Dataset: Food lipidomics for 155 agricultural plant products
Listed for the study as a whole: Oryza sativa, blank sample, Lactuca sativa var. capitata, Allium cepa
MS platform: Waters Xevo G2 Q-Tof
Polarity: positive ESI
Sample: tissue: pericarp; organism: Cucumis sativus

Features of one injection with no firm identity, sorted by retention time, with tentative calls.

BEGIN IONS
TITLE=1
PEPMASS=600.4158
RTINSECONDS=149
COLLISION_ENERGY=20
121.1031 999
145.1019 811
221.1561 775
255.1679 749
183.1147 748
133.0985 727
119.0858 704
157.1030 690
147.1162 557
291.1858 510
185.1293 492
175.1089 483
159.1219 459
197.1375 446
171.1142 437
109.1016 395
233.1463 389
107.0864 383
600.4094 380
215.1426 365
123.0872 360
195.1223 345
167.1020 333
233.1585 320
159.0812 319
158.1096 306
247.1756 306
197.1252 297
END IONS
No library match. No confident formula. Small ions: 109.1016 C8H13+, 107.0864 C8H11+.

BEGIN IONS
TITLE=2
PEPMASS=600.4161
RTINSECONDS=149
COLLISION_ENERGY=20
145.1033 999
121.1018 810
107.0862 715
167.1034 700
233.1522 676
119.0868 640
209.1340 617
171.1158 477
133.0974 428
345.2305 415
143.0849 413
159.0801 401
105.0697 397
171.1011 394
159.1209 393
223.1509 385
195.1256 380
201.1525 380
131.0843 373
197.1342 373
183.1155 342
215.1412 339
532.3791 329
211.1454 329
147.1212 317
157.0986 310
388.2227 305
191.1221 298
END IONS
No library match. No confident formula. Small ions: 121.1018 C9H13+, 107.0862 C8H11+.

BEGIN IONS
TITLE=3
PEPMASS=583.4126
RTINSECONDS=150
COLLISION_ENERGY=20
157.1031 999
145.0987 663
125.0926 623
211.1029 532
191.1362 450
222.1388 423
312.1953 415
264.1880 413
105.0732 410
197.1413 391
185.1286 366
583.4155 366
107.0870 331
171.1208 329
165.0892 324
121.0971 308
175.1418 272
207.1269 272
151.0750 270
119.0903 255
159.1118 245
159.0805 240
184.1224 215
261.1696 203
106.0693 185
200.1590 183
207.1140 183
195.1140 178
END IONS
Tentative composition C40H55O3+. A better scan would help confirm this. Much of the strong signal is not assigned to this ion.

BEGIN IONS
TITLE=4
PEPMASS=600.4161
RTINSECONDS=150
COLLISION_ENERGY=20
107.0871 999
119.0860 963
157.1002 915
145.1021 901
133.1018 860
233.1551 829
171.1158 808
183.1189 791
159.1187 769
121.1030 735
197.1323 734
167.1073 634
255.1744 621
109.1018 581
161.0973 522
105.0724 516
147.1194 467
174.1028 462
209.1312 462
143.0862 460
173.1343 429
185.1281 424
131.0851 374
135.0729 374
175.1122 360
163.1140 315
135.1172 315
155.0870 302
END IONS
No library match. No confident formula. Small ions: 135.1172 C10H15+, 133.1018 C10H13+, 121.1030 C9H13+, 119.0860 C9H11+, 109.1018 C8H13+, 107.0871 C8H11+.

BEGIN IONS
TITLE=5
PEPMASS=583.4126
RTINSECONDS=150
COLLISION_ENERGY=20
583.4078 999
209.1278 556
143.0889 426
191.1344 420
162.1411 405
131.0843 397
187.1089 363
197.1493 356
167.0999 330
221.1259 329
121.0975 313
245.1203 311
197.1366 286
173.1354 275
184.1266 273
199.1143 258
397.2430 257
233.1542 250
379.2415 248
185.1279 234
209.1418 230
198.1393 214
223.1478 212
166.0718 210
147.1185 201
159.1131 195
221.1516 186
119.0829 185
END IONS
Tentative composition C40H55O3+. A better scan would help confirm this. Much of the strong signal is not assigned to this ion.

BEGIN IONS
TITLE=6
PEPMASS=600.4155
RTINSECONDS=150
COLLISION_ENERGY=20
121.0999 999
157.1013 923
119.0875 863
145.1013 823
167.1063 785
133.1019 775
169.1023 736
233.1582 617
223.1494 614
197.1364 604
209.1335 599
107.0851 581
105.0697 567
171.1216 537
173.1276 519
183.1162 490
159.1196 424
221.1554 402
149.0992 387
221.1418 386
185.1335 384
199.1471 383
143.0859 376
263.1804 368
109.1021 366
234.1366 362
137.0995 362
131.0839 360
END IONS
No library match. No confident formula. Small ions: 143.0859 C11H11+, 109.1021 C8H13+.

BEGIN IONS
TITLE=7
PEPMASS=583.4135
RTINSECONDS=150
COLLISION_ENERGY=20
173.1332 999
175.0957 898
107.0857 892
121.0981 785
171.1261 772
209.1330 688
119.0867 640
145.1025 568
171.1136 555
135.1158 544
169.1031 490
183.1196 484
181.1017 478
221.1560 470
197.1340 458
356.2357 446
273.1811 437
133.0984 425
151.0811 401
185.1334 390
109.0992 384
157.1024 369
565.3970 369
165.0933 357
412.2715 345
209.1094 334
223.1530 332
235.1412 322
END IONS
Tentative composition C40H55O3+.

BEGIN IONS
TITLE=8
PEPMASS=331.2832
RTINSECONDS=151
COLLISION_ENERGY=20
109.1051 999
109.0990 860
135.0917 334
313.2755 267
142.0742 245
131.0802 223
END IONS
Tentative composition C19H39O4+. This ion alone may not settle the call. Much of the strong signal is not assigned to this ion.

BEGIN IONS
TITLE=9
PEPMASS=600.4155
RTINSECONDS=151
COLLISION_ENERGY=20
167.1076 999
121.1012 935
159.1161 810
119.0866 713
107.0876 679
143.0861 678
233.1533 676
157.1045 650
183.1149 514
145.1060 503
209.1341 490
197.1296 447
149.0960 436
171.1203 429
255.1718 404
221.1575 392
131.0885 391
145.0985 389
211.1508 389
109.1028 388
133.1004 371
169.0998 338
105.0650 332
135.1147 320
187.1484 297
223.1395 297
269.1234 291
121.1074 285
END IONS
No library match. No confident formula. Small ions: 143.0861 C11H11+, 109.1028 C8H13+.

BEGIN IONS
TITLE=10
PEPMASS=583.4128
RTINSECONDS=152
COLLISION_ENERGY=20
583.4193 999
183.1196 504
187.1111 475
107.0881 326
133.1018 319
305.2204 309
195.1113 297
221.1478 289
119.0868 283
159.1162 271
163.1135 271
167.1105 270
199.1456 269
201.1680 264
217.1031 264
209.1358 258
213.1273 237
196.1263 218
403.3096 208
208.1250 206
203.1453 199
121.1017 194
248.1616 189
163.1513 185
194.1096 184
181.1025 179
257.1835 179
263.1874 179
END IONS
Tentative composition C40H55O3+. Much of the strong signal is not assigned to this ion.

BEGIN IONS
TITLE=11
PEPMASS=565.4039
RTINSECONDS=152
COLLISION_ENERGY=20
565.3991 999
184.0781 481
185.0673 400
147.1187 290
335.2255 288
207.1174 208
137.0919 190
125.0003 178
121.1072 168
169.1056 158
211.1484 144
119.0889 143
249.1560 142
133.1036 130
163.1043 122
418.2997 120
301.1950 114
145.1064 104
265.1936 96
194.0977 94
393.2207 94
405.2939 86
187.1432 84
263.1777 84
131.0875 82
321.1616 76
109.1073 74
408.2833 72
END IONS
Tentative composition C40H53O2+. This ion alone may not settle the call. Much of the strong signal is not assigned to this ion.

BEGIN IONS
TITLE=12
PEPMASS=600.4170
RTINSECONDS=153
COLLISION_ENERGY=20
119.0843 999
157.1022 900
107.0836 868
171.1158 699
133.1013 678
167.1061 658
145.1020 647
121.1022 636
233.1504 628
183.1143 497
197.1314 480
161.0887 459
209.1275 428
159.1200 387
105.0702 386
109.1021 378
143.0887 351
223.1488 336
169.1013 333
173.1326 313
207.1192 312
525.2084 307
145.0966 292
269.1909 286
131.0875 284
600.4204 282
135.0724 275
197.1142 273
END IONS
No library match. No confident formula. Small ions: 121.1022 C9H13+, 109.1021 C8H13+.

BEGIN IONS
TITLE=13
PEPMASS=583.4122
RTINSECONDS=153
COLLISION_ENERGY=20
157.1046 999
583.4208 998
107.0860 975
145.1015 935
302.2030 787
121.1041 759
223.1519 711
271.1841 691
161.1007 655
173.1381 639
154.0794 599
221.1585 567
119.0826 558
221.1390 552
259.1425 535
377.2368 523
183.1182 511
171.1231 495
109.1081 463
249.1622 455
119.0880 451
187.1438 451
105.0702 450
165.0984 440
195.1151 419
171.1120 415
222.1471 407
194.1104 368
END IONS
Tentative composition C40H55O3+. A better scan would help confirm this. Much of the strong signal is not assigned to this ion.

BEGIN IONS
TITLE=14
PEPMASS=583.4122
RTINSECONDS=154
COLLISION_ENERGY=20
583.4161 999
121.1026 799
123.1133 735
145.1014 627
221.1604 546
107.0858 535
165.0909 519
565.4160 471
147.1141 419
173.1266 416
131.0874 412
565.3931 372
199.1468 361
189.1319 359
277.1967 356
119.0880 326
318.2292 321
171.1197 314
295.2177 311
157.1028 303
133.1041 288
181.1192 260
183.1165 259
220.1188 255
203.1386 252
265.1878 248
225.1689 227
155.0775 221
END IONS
Tentative composition C40H55O3+. A better scan would help confirm this. Much of the strong signal is not assigned to this ion.

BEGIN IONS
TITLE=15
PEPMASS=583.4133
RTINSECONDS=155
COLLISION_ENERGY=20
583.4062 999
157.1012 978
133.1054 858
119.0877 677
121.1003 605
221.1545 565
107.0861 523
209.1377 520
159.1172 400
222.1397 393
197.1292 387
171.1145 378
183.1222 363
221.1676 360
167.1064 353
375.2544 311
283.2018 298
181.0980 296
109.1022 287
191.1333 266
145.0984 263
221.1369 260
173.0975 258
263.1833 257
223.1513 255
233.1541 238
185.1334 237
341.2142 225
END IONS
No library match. No confident formula. Small ions: 109.1022 C8H13+, 107.0861 C8H11+.
